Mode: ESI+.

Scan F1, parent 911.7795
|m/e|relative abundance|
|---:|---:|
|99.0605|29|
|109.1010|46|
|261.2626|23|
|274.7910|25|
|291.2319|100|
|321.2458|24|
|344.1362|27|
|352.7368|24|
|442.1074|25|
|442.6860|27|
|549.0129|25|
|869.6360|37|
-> Ion formula probably C57H103N2O6+. Another ion of the same compound would help confirm this. Elutes at 27.1 min.

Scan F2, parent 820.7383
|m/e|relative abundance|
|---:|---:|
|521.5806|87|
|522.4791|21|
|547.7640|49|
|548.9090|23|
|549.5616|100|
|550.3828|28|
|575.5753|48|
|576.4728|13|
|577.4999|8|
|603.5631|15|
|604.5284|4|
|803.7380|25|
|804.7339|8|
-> Ion formula probably C51H98NO6+. Some main peaks are unassigned, so the spectrum may be mixed. Elutes at 27.1 min.

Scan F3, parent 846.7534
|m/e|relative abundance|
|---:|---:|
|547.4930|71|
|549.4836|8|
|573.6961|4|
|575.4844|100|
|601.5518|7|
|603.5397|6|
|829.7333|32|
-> Composition C53H100NO6+; not identified further. A better scan would help confirm this. Elutes at 27.2 min.

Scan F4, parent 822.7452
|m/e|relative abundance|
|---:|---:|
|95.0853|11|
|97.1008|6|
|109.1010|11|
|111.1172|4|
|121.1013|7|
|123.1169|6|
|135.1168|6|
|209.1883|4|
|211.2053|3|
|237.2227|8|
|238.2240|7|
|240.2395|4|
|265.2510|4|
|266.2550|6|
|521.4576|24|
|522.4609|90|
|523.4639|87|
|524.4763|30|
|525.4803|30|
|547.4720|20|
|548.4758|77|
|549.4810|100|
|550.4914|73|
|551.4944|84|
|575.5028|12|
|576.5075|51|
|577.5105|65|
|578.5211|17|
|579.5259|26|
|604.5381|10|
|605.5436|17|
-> Composition C51H98NO6+; not identified further. The selected precursor is its M+2 isotope peak. Elutes at 27.2 min.

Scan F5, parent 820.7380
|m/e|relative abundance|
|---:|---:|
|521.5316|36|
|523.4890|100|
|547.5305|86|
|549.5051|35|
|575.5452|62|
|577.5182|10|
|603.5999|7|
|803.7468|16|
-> Ion formula probably C51H98NO6+. A better scan would help confirm this. Elutes at 27.3 min.

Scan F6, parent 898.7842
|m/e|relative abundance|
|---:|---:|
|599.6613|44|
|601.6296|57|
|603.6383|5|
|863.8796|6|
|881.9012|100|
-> Composition C57H104NO6+; not identified further. A better scan would help confirm this. Elutes at 27.3 min.

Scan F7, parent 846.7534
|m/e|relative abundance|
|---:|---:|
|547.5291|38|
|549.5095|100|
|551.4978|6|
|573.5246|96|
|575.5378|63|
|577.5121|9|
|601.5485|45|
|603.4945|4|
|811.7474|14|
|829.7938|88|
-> Composition C53H100NO6+; not identified further. A better scan would help confirm this. Elutes at 27.3 min.

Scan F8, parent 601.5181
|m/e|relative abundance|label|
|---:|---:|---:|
|91.0542|3|C7H7+|
|93.0698|10|C7H9+|
|95.0855|42|C7H11+|
|96.0889|3||
|97.1011|12|C7H13+|
|105.0699|3|C8H9+|
|107.0856|11|C8H11+|
|109.1013|27|C8H13+|
|110.1047|3||
|111.0805|3|C7H11O+|
|111.1169|6|C8H15+|
|119.0857|4|C9H11+|
|121.1014|24|C9H13+|
|123.1171|17|C9H15+|
|133.1015|7|C10H13+|
|135.1172|21|C10H15+|
|137.1329|9|C10H17+|
|139.1122|2|C9H15O+|
|147.1173|6|C11H15+|
|149.1328|13|C11H17+|
|151.1485|6|C11H19+|
|153.1277|4|C10H17O+|
|161.1329|7|C12H17+|
|163.1485|9|C12H19+|
|165.1641|3|C12H21+|
|175.1485|6|C13H19+|
|177.1642|3|C13H21+|
|189.1642|2|C14H21+|
|245.2271|6|C18H29+|
|247.2428|7|C18H31+|
|263.2376|19|C18H31O+|
|264.2408|4||
|265.2534|14|C18H33O+|
|527.4825|2|C36H63O2+|
|545.4919|3|C36H65O3+|
|601.5191|100|C39H69O4+ precursor|
-> Likely formula C39H70O5 ([M+H-H2O]+, ion C39H69O4+). Confidence 0.84. Elutes at 27.3 min.

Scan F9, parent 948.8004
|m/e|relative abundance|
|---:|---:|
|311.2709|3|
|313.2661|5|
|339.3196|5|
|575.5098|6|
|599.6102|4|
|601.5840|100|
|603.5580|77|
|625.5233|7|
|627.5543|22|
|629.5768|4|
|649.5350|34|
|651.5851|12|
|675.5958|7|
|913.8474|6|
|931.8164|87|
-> Ion formula probably C61H106NO6+. Elutes at 27.4 min.

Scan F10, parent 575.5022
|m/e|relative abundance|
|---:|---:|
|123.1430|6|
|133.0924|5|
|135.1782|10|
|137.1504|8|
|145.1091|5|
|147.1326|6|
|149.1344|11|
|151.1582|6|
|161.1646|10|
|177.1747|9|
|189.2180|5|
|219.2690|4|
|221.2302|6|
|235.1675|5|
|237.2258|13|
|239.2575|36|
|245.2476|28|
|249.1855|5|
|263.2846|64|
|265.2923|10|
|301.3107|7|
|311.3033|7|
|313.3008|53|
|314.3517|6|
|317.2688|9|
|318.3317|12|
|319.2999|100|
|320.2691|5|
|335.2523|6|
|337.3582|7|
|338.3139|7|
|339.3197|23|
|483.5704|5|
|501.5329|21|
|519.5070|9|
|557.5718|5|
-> Composition C37H67O4+; not identified further. A better scan would help confirm this. Elutes at 27.4 min.

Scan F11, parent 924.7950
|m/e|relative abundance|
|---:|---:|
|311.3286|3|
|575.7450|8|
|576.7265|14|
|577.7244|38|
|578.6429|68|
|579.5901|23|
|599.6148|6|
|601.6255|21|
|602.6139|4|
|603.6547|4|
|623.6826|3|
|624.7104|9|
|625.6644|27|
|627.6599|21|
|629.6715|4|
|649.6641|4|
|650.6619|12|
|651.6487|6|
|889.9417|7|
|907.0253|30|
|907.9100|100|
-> Ion formula probably C59H104NO6+. The selected precursor is its M+2 isotope peak. Elutes at 27.4 min.

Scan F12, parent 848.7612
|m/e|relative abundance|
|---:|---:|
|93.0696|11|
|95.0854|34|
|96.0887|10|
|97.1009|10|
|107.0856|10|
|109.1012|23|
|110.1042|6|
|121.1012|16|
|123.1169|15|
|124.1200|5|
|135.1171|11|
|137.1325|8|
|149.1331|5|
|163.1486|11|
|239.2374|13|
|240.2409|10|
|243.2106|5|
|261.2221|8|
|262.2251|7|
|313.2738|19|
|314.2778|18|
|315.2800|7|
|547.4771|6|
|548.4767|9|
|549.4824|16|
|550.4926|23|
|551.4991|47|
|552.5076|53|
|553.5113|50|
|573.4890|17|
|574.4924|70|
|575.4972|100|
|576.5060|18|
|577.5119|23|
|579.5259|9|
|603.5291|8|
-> Composition C53H100NO6+; not identified further. The selected precursor is its M+2 isotope peak. Elutes at 27.4 min.

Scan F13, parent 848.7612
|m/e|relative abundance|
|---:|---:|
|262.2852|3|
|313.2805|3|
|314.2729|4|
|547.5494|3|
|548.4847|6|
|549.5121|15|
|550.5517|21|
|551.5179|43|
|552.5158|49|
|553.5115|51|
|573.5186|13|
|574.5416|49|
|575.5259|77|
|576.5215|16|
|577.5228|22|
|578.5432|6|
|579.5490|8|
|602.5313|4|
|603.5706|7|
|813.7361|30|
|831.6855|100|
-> Ion formula probably C53H100NO6+. The selected precursor is its M+2 isotope peak. Elutes at 27.4 min.

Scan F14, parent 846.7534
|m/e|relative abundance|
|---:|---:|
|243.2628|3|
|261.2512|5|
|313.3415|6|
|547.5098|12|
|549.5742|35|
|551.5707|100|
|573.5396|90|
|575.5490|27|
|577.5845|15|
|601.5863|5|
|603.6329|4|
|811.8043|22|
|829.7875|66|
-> Composition C53H100NO6+; not identified further. A better scan would help confirm this. Elutes at 27.5 min.

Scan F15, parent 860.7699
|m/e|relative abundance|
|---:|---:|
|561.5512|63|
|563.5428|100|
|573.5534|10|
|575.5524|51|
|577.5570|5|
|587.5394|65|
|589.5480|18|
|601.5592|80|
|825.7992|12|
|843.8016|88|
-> Ion formula probably C54H102NO6+. Elutes at 27.5 min.

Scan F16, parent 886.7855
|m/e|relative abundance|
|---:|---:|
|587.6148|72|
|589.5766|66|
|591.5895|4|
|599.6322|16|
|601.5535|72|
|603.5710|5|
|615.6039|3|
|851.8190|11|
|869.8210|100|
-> Ion formula probably C56H104NO6+. Elutes at 27.5 min.

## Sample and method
Instrument: LTQ Velos ETD
Run type: pooled QC
Method: LC-MS/MS lipidomics positive mode
Title: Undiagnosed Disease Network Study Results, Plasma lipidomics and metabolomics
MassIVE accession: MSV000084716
